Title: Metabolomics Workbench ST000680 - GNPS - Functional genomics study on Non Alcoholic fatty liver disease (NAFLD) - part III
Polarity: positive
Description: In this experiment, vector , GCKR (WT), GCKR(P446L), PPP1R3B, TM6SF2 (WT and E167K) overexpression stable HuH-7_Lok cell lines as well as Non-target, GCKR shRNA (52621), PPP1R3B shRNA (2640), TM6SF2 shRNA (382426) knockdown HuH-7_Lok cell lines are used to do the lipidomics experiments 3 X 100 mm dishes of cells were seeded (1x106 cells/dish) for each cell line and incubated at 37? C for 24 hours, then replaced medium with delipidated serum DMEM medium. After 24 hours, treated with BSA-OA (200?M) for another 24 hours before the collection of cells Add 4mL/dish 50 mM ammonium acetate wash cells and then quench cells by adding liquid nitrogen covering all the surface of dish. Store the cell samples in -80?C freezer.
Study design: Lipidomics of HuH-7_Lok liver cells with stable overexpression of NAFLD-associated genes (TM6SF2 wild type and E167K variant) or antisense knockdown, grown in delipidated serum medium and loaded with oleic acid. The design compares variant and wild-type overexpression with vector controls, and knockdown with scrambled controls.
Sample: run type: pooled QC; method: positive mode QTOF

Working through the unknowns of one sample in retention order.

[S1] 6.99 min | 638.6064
low abundance [below 5%]	509.1961, 565.2435, 603.5180, 621.3102, 621.4039
less abundant [5-20%]	283.2623 [C18H35O2+], 311.2938 [C20H39O2+]
abundant [above 20% of base peak]	638.6055 [precursor]
Annotation: Best ion formula, uncertain: C40H80NO4+. Estimated probability 0.62.

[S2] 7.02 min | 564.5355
low abundance [below 5%]	236.2344, 250.2536, 282.2803, 516.5196, 528.5015, 528.5217, 544.8070
less abundant [5-20%]	264.2694 [C18H34N+], 280.2625 [C18H34NO+]
abundant [above 20% of base peak]	262.2541 [C18H32N+], 546.5245 [C36H68NO2+], 564.5350 [precursor]
Annotation: Tentatively the lipid Cer 36:2;O2 (C36H69NO3, [M+H]+). Estimated probability 0.58.

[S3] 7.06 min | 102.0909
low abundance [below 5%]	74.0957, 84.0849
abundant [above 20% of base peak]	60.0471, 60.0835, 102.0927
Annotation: Best ion formula, uncertain: C5H12NO+.

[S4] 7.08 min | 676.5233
low abundance [below 5%]	184.0786, 239.2400, 266.2849 [C18H36N+], 279.2632, 285.2438 [C17H33O3+], 392.3039, 436.2838 [C21H43NO6P+], 535.5317
less abundant [5-20%]	535.5057 [C35H67O3+]
abundant [above 20% of base peak]	313.2745 [C19H37O3+], 364.2628, 676.5283 [precursor]
Annotation: Tentatively the lipid PE O-32:1 (C37H74NO7P, [M+H]+). Estimated probability 0.62.

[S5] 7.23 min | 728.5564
low abundance [below 5%]	265.2548, 292.2972, 305.2843, 311.2569, 337.2761, 364.2641, 365.3116, 455.3349, 462.3022, 565.5200, 710.5409, 710.5695
less abundant [5-20%]	587.5408 [C39H71O3+]
abundant [above 20% of base peak]	339.2906 [C21H39O3+], 390.2794 [C27H36NO+], 728.5611 [precursor]
Annotation: Tentatively the lipid PE O-36:3 (C41H78NO7P, [M+H]+). Estimated probability 0.55.

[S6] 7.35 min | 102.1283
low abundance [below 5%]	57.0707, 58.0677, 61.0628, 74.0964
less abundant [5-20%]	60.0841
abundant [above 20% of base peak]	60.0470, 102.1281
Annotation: Best ion formula, uncertain: C6H16N+.

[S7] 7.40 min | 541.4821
low abundance [below 5%]	256.2548, 284.2928, 285.2620, 313.3040
less abundant [5-20%]	285.2409 [C17H33O3+], 313.2764, 523.5226, 541.4801 [precursor]
abundant [above 20% of base peak]	523.4740 [C33H63O4+]
Annotation: Best ion formula, uncertain: C33H65O5+. Another ion of the same compound would help confirm this. Estimated probability 0.61.

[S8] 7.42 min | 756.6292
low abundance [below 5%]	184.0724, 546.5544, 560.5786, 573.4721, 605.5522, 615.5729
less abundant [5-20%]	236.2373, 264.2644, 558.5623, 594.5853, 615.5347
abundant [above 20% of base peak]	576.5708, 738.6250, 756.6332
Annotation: Best ion formula, uncertain: C44H87NO6P+. Another ion of the same compound would help confirm this.

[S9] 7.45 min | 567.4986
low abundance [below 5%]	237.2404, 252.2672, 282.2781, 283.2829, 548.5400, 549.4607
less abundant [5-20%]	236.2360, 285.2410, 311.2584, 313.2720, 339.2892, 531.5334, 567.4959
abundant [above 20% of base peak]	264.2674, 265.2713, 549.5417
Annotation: Ion formula C35H67O5+; adduct and structure open. Much of the strong signal is not assigned to this ion.

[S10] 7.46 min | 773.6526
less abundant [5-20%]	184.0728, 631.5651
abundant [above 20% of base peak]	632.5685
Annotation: Ion formula C44H90N2O6P+; adduct and structure open.

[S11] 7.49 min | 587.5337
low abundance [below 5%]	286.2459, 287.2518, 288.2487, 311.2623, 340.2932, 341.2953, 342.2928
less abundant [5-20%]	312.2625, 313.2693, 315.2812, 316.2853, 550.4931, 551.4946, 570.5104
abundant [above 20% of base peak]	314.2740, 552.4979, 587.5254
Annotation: Losses from the precursor: H2O + NH3 to 552.4979. Ranked ion formulas (unconfirmed): C34H71N2O5+, score 0.57. The first would be C34H67NO5 as [M+NH4]+. If C34H71N2O5+: main product ions: 570.5104 C34H68NO5+, 552.4979 C34H66NO4+, 316.2853 C18H38NO3+, 315.2812 C21H35N2+. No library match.

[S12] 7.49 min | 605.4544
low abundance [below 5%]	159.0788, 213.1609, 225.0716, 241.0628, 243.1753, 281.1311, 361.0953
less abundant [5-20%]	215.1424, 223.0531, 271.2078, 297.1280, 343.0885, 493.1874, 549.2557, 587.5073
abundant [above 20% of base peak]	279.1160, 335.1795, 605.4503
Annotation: Best ion formula, uncertain: C35H66KO5+. Another ion of the same compound would help confirm this.

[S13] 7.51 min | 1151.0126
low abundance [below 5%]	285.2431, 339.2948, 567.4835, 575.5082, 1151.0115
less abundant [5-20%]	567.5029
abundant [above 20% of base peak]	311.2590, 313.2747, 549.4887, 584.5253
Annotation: Ion formula C70H136NO10+; adduct and structure open. Another ion of the same compound would help confirm this. Much of the strong signal is not assigned to this ion.

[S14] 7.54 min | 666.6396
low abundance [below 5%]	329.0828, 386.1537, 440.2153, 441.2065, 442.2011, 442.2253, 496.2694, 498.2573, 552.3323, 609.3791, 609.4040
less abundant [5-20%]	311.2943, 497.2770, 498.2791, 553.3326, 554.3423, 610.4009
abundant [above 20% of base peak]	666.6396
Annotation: Best ion formula, uncertain: C42H84NO4+.

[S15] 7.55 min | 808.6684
low abundance [below 5%]	146.9798, 264.2690 [C18H34N+], 280.2672, 598.5891, 667.5781
less abundant [5-20%]	184.0733, 262.2533 [C18H32N+], 603.5348 [C39H71O4+], 610.5931 [C42H76NO+], 625.5177, 646.6057, 749.5103
abundant [above 20% of base peak]	628.6006 [C42H78NO2+], 790.6597 [C48H88NO7+]
Annotation: Tentatively the lipid HexCer 42:3;O2 (C48H89NO8, [M+H]+). Estimated probability 0.59.

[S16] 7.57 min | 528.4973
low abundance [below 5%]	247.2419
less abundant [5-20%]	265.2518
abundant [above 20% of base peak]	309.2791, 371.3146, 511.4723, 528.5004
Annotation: C32H66NO4+; most likely C32H62O4 as [M+NH4]+. No structure assigned. Much of the strong signal is not assigned to this ion.

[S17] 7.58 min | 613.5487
low abundance [below 5%]	315.2793
less abundant [5-20%]	311.2581 [C19H35O3+], 312.2607, 313.2625 [C21H33N2+], 314.2706 [C18H36NO3+], 339.2880 [C21H39O3+], 342.2986 [C20H40NO3+], 576.5070, 577.5107, 596.5255 [C36H70NO5+]
abundant [above 20% of base peak]	340.2922, 341.2960, 578.5137 [C36H68NO4+], 613.5508 [precursor]
Annotation: Best ion formula, uncertain: C36H73N2O5+. Another ion of the same compound would help confirm this. Estimated probability 0.70.

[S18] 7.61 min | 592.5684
low abundance [below 5%]	236.2366, 290.2816, 339.2943, 575.4910
less abundant [5-20%]	264.2697 [C18H34N+], 280.2632 [C18H34NO+], 556.5485
abundant [above 20% of base peak]	262.2536 [C18H32N+], 574.5553 [C38H72NO2+], 592.5640 [precursor]
Annotation: Tentatively the lipid Cer 38:2;O2 (C38H73NO3, [M+H]+). Estimated probability 0.59.

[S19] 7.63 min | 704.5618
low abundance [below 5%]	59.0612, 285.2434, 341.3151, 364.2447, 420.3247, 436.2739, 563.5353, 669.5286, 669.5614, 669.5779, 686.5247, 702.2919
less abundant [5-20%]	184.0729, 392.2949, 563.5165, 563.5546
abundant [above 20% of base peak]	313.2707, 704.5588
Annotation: Ion formula C39H79NO7P+; adduct and structure open. This scan alone may not settle the call.

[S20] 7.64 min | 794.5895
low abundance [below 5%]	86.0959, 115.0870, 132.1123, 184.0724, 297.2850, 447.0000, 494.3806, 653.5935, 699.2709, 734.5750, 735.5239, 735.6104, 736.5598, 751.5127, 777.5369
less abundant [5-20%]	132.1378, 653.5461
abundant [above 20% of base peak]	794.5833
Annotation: Small ions: 132.1378 C7H18NO+, 132.1123 C5H14N3O+, 115.0870 C5H11N2O+, 86.0959 C5H12N+. Formula: undetermined. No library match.

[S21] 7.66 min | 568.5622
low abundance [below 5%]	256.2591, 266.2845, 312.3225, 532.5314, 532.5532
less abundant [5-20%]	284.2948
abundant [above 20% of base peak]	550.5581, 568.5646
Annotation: Reads as inorganic or metal-containing ion. Estimated probability 0.80.

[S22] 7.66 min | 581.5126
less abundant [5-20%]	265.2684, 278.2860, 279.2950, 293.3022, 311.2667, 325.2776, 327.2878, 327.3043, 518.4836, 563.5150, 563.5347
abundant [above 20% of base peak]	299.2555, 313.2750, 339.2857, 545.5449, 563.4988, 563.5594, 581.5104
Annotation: Ion formula C36H69O5+; adduct and structure open. This scan alone may not settle the call. Much of the strong signal is not assigned to this ion.

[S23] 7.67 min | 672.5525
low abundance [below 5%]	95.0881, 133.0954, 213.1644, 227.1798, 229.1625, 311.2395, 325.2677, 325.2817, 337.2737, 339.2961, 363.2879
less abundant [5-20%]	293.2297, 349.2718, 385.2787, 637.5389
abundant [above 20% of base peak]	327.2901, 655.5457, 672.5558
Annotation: Best ion formula, uncertain: C42H74NO5+. This scan alone may not settle the call.

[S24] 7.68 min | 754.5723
low abundance [below 5%]	131.0815, 271.2407 [C20H31+], 287.2336, 294.3221, 307.2999 [C21H39O+], 335.2551, 420.3250 [C22H47NO4P+], 458.2663, 481.3425, 486.3026, 571.4752, 695.4446, 736.5641, 736.6151
less abundant [5-20%]	363.2910 [C23H39O3+], 392.2906 [C20H43NO4P+], 613.5577 [C41H73O3+]
abundant [above 20% of base peak]	754.5729 [precursor]
Annotation: Tentatively the lipid PE O-38:4 (C43H80NO7P, [M+H]+). Estimated probability 0.58.

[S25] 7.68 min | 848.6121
low abundance [below 5%]	421.3794, 789.5465, 789.6320, 845.9361
abundant [above 20% of base peak]	184.0734 [C5H15NO4P+], 707.6005 [C47H79O4+], 790.6321
Annotation: Best ion formula, uncertain: C49H87NO8P+. Estimated probability 0.88.
